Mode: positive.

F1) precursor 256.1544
96.0808 (22, C6H10N+), 114.0914 (32, C6H12NO+), 129.0910 (9, C7H13O2+), 136.0755 (7, C8H10NO+), 164.0700 (10), 178.1224 (15, C11H16NO+), 192.0655 (34), 196.0966 (27, C10H14NO3+), 206.1175 (25, C12H16NO2+), 224.0920 (100), 224.1263 (24), 228.1596 (12, C12H22NO3+), 238.1438 (67, C13H20NO3+), 256.1545 (38, C13H22NO4+ precursor)
Annotation: Ion formula probably C13H22NO4+. This spectrum alone may not be enough to confirm it. Confidence 0.66. It comes off at 285 s.

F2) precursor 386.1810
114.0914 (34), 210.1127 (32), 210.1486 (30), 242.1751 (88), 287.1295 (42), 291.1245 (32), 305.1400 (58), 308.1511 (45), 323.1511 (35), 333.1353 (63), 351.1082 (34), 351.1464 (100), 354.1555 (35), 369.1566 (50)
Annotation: Composition C18H28NO8+; not identified further. A better scan would help confirm this. It comes off at 291 s.

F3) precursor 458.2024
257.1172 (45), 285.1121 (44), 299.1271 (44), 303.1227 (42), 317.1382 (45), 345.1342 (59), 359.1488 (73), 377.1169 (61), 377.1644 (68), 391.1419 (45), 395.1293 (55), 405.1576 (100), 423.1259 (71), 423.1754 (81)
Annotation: C21H32NO10+; most likely C21H28O10 as [M+NH4]+. No structure assigned. It comes off at 291 s.

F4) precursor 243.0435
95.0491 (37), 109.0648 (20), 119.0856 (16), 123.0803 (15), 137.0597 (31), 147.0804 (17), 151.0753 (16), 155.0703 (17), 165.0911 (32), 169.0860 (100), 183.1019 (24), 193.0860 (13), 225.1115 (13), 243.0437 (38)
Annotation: By mass alone: 155.0703 C8H11O3+, 123.0803 C8H11O+, 119.0856 C9H11+, 109.0648 C7H9O+, 95.0491 C6H7O+. It comes off at 292 s.

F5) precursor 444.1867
257.1169 (20), 285.1118 (18, C17H17O4+), 303.1226 (25, C17H19O5+), 317.1384 (18, C18H21O5+), 331.1174 (27, C18H19O6+), 345.1334 (22, C19H21O6+), 349.1285 (28, C18H21O7+), 363.1440 (43, C19H23O7+), 373.1245 (19), 377.1214 (19), 381.1572 (19), 391.1358 (45), 409.1484 (52, C20H25O9+), 426.2240 (100)
Annotation: C20H30NO10+; most likely C20H26O10 as [M+NH4]+. No structure assigned. Confidence 0.95. It comes off at 300 s.

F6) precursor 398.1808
136.1121 (36), 148.1121 (31), 218.1541 (67, C14H20NO+), 257.1178 (22, C16H17O3+), 271.1336 (24, C17H19O3+), 299.1283 (29, C18H19O4+), 303.1236 (24, C17H19O5+), 317.1392 (48, C18H21O5+), 335.1498 (41, C18H23O6+), 345.1345 (46, C19H21O6+), 345.1717 (26), 363.1451 (90, C19H23O7+), 380.2581 (100), 381.1558 (63, C19H25O8+)
Annotation: Ion formula probably C19H28NO8+. Confidence 0.84. It comes off at 300 s.

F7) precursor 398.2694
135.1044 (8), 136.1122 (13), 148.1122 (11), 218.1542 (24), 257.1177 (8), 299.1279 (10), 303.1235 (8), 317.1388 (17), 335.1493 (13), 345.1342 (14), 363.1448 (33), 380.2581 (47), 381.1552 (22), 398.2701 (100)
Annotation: Ion formula probably C25H36NO3+. It comes off at 303 s.

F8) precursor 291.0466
84.0445 (11, C4H6NO+), 96.0444 (6, C5H6NO+), 109.0523 (7), 112.0393 (20, C5H6NO2+), 130.0499 (70, C5H8NO3+), 140.0164 (29, C6H6NOS+), 142.0325 (6, C6H8NOS+), 142.0498 (10, C6H8NO3+), 158.0271 (4), 168.0115 (8, C7H6NO2S+), 188.0199 (17, C7H10NOS2+), 197.0557 (5, C8H9N2O4+), 208.0098 (6, C6H10NO3S2+), 243.0434 (100, C9H11N2O4S+)
Annotation: C10H15N2O4S2+; most likely C10H14N2O4S2 as [M+H]+. No structure assigned. Class: Carboxylic acids and derivatives. Confidence 0.72. It comes off at 305 s.

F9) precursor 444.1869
285.1123 (44, C17H17O4+), 303.1227 (39, C17H19O5+), 317.1388 (34, C18H21O5+), 331.1178 (50, C18H19O6+), 345.1338 (51, C19H21O6+), 349.1288 (57, C18H21O7+), 363.1441 (81, C19H23O7+), 377.1211 (42), 381.1551 (48, C19H25O8+), 391.1348 (70), 395.1323 (37, C19H23O9+), 409.1474 (100), 426.3002 (53), 427.1586 (40, C20H27O10+)
Annotation: C20H30NO10+; most likely C20H26O10 as [M+NH4]+. No structure assigned. Confidence 0.98. It comes off at 306 s.

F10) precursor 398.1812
112.1120 (11), 135.1042 (16), 148.1121 (22), 149.1200 (17), 160.1121 (68, C11H14N+), 161.1200 (13, C11H15N+•), 210.1489 (45, C12H20NO2+), 218.1541 (13, C14H20NO+), 317.1383 (11, C18H21O5+), 336.2686 (26), 363.1438 (21, C19H23O7+), 369.2386 (24), 380.2585 (100), 381.1537 (14, C19H25O8+)
Annotation: Ion formula probably C19H28NO8+. A better scan would help confirm this. Confidence 0.73. It comes off at 310 s.

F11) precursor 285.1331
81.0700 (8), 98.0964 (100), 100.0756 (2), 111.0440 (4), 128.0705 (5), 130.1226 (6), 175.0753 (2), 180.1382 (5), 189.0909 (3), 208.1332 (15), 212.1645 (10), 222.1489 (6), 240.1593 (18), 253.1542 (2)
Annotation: Composition C14H21O6+; not identified further. A better scan would help confirm this. Much of the strong signal is not assigned to this ion. It comes off at 312 s.

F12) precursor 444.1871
285.1120 (39, C17H17O4+), 303.1225 (54, C17H19O5+), 317.1382 (39, C18H21O5+), 331.1177 (53, C18H19O6+), 345.1331 (48, C19H21O6+), 349.1284 (61, C18H21O7+), 359.1122 (40, C19H19O7+), 363.1439 (72, C19H23O7+), 377.1204 (47), 381.1546 (46, C19H25O8+), 391.1339 (73), 391.1848 (42, C17H29NO9+•), 395.1318 (42), 409.1467 (100)
Annotation: Composition C20H30NO10+; not identified further. Confidence 1.00. It comes off at 318 s.

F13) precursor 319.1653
136.0757 (54, C8H10NO+), 152.0706 (34, C8H10NO2+), 163.0754 (15, C10H11O2+), 164.0706 (100, C9H10NO2+), 184.0969 (8, C9H14NO3+), 191.0702 (7, C11H11O3+), 195.1015 (6, C11H15O3+), 196.0968 (22, C10H14NO3+), 197.1171 (17, C11H17O3+), 219.0654 (12, C12H11O4+), 223.0965 (9, C12H15O4+), 237.0756 (8), 251.0913 (28), 269.1017 (6)
Annotation: C17H23N2O4+; most likely C17H22N2O4 as [M+H]+. No structure assigned. Confidence 0.87. It comes off at 334 s.

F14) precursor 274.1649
96.0808 (75, C6H10N+), 97.0648 (20, C6H9O+), 101.0597 (52, C5H9O2+), 114.0550 (58, C5H8NO2+), 114.0913 (73, C6H12NO+), 129.0546 (47, C6H9O3+), 129.0909 (39, C7H13O2+), 146.1175 (17, C7H16NO2+), 182.1176 (35, C10H16NO2+), 210.1125 (100, C11H16NO3+), 214.1438 (19, C11H20NO3+), 228.1231 (58, C11H18NO4+), 242.1386 (88, C12H20NO4+), 274.1643 (20, C13H24NO5+ precursor)
Annotation: Tentatively 6-[(6-methoxy-6-oxohexyl)amino]-6-oxohexanoic acid, COC(=O)CCCCCNC(=O)CCCCC(=O)O or a related isomer (C13H23NO5, [M+H]+). Class: Fatty Acyls. Confidence 0.52. It comes off at 336 s.
Ranked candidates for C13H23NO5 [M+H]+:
- 0.11 COC(=O)CCCCCNC(=O)CCCC(=O)OC (in silico)
- 0.04 6-[(6-methoxy-6-oxohexyl)amino]-6-oxohexanoic acid, COC(=O)CCCCCNC(=O)CCCCC(=O)O
- 0.85 none of these

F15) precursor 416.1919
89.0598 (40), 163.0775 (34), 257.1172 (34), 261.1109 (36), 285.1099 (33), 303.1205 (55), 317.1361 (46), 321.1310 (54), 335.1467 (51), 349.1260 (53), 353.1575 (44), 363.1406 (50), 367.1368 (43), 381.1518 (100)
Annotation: Composition C19H30NO9+; not identified further. A better scan would help confirm this. It comes off at 342 s.

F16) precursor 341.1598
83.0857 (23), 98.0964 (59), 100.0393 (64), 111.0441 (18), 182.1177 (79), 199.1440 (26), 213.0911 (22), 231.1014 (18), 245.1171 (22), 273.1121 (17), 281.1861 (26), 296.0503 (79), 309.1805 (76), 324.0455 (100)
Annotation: Composition C17H25O7+; not identified further. A better scan would help confirm this. Much of the strong signal is not assigned to this ion. It comes off at 346 s.

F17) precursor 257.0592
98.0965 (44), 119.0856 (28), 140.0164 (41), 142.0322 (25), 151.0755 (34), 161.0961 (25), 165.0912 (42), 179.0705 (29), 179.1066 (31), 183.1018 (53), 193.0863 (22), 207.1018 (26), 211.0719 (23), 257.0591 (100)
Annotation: By mass alone: 165.0912 C10H13O2+, 151.0755 C9H11O2+, 119.0856 C9H11+, 98.0965 C6H12N+. It comes off at 347 s.

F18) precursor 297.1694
159.0806 (77, C11H11O+), 173.0962 (51), 177.0912 (45, C11H13O2+), 187.0756 (44), 187.1118 (100, C13H15O+), 191.1068 (71, C12H15O2+), 198.1488 (36), 205.0861 (64), 219.1019 (44, C13H15O3+), 233.1172 (63, C14H17O3+), 237.1120 (38, C13H17O4+), 247.0965 (36), 247.1329 (67, C15H19O3+), 265.1070 (44)
Annotation: C16H25O5+; most likely C16H24O5 as [M+H]+. No structure assigned. Confidence 0.88. It comes off at 356 s.

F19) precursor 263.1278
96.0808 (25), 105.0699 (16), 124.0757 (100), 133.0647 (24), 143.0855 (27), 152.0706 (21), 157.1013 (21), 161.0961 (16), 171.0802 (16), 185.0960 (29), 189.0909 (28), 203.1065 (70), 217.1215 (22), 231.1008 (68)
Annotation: Neutral losses: CH4O to 231.1008, CH2O2 to 217.1215, C2H4O2 to 203.1065. By mass alone: 157.1013 C12H13+, 143.0855 C11H11+, 124.0757 C7H10NO+, 105.0699 C8H9+, 96.0808 C6H10N+. It comes off at 358 s.

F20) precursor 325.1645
115.0390 (60, C5H7O3+), 159.0805 (44, C11H11O+), 173.0961 (53, C12H13O+), 187.0753 (62), 201.0910 (47), 215.0708 (64), 215.1066 (63, C14H15O2+), 219.1017 (50, C13H15O3+), 233.0807 (45), 233.1173 (55, C14H17O3+), 243.1013 (46, C15H15O3+), 247.0962 (100, C14H15O4+), 247.1325 (45, C15H19O3+), 275.1273 (47, C16H19O4+)
Annotation: C17H25O6+; most likely C17H24O6 as [M+H]+. No structure assigned. Confidence 0.84. It comes off at 359 s.

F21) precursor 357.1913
173.0961 (46, C12H13O+), 183.0804 (19, C13H11O+), 187.1117 (29, C13H15O+), 197.0962 (30), 201.0910 (35), 215.1068 (68), 225.0913 (31, C15H13O2+), 233.1172 (43), 243.1017 (68, C15H15O3+), 247.1327 (60, C15H19O3+), 261.1119 (52, C15H17O4+), 275.1275 (100, C16H19O4+), 293.1380 (23, C16H21O5+), 307.1528 (27)
Annotation: C18H29O7+; most likely C18H28O7 as [M+H]+. No structure assigned. Confidence 0.88. It comes off at 364 s.

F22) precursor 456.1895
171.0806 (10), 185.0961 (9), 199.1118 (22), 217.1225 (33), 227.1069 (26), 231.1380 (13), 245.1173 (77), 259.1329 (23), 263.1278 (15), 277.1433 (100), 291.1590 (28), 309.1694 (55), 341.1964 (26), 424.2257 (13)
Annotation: Candidate ion formulas, none certain: C20H31N3O7P+, score 0.23. It comes off at 372 s.

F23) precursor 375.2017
173.0962 (42, C12H13O+), 183.0806 (18, C13H11O+), 187.1119 (26, C13H15O+), 197.0962 (26, C14H13O+), 201.0910 (32, C13H13O2+), 215.1070 (67), 225.0914 (27), 233.1171 (34), 243.1017 (66, C15H15O3+), 247.1327 (58, C15H19O3+), 261.1117 (40, C15H17O4+), 275.1277 (100, C16H19O4+), 293.1380 (25, C16H21O5+), 307.1537 (30, C17H23O5+)
Annotation: C18H31O8+; most likely C18H30O8 as [M+H]+. No structure assigned. Confidence 0.87. It comes off at 378 s.

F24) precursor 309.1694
143.0855 (22, C11H11+), 157.1012 (33, C12H13+), 167.0855 (23, C13H11+), 185.0961 (78), 199.1117 (62, C14H15O+), 203.1066 (13, C13H15O2+), 209.0961 (24, C15H13O+), 217.1224 (37, C14H17O2+), 227.1068 (100, C15H15O2+), 231.1377 (14, C15H19O2+), 245.1172 (33, C15H17O3+), 259.1328 (46, C16H19O3+), 277.1431 (18, C16H21O4+), 291.1586 (14, C17H23O4+)
Annotation: C17H25O5+; most likely C17H24O5 as [M+H]+. No structure assigned. Confidence 0.78. It comes off at 381 s.

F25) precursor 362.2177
175.0754 (27, C11H11O2+), 179.1066 (26, C11H15O2+), 199.1117 (38, C14H15O+), 207.1016 (37), 217.1225 (100, C14H17O2+), 227.1068 (24), 235.0967 (34), 239.1278 (36), 245.1172 (70, C15H17O3+), 249.1484 (84, C15H21O3+), 263.0911 (57), 277.1431 (85, C16H21O4+), 281.1742 (37, C16H25O4+), 295.1171 (28)
Annotation: Tentatively Xylaric acid C, COCC1(O)CCC(C(C)C)C(C=C(CO)C(=O)O)C1C(=O)OC or a related isomer (C17H28O7, [M+NH4]+). Confidence 0.50. It comes off at 383 s.
Ranked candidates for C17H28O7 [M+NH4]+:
- 0.10 Xylaric acid C, COCC1(O)CCC(C(C)C)C(C=C(CO)C(=O)O)C1C(=O)OC
- 0.90 none of these

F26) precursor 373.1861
171.0804 (40, C12H11O+), 185.0961 (41, C13H13O+), 189.0909 (28, C12H13O2+), 199.0753 (26, C13H11O2+), 203.1066 (29, C13H15O2+), 213.0910 (65), 217.0863 (27), 231.1015 (71), 241.0859 (42, C15H13O3+), 245.1171 (54, C15H17O3+), 259.0963 (100, C15H15O4+), 273.1118 (59, C16H17O4+), 291.1223 (98, C16H19O5+), 323.1489 (27, C17H23O6+)
Annotation: C18H29O8+; most likely C18H28O8 as [M+H]+. No structure assigned. Confidence 0.75. It comes off at 387 s.

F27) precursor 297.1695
105.0698 (26, C8H9+), 119.0855 (16, C9H11+), 129.0698 (41, C10H9+), 147.0804 (73, C10H11O+), 165.0910 (24, C10H13O2+), 173.0962 (19), 175.0753 (76), 179.1066 (100, C11H15O2+), 187.1117 (25, C13H15O+), 191.1065 (67, C12H15O2+), 207.1016 (89, C12H15O3+), 233.1172 (48, C14H17O3+), 239.1277 (26, C13H19O4+), 247.1328 (18, C15H19O3+)
Annotation: Ion formula probably C16H25O5+. Confidence 0.72. It comes off at 389 s.

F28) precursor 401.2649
87.0805 (2), 96.0808 (52, C6H10N+), 97.0648 (5, C6H9O+), 114.0914 (100, C6H12NO+), 129.0910 (52, C7H13O2+), 146.1176 (10, C7H16NO2+), 178.1226 (17, C11H16NO+), 180.1383 (9, C11H18NO+), 206.1176 (51, C12H16NO2+), 224.1283 (73, C12H18NO3+), 228.1595 (20, C12H22NO3+), 256.1542 (82, C13H22NO4+), 383.2481 (2), 401.2642 (46, C20H37N2O6+ precursor)
Annotation: Tentatively COC(=O)CCCCCNC(=O)CCCCC(=O)NCCCCCC(=O)OC (C20H36N2O6, [M+H]+). Class: Fatty Acyls. Confidence 0.63. It comes off at 391 s.
Ranked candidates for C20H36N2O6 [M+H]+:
- 0.63 COC(=O)CCCCCNC(=O)CCCCC(=O)NCCCCCC(=O)OC
- 0.37 none of these

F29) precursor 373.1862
171.0804 (55, C12H11O+), 185.0961 (57, C13H13O+), 189.0910 (55, C12H13O2+), 213.0912 (99), 217.0864 (59), 231.1017 (92), 241.0862 (63, C15H13O3+), 245.1173 (100, C15H17O3+), 249.1117 (56), 259.0964 (88, C15H15O4+), 273.1122 (85, C16H17O4+), 291.1226 (98, C16H19O5+), 305.1383 (48, C17H21O5+), 323.1486 (82, C17H23O6+)
Annotation: C18H29O8+; most likely C18H28O8 as [M+H]+. No structure assigned. Confidence 0.75. It comes off at 393 s.

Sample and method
Source given for the study: environmental samples
MS platform: Q Exactive
Run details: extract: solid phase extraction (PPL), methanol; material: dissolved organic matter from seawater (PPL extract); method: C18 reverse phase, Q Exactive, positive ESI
Title: Lab ETNP 2017 and 2018
Accession: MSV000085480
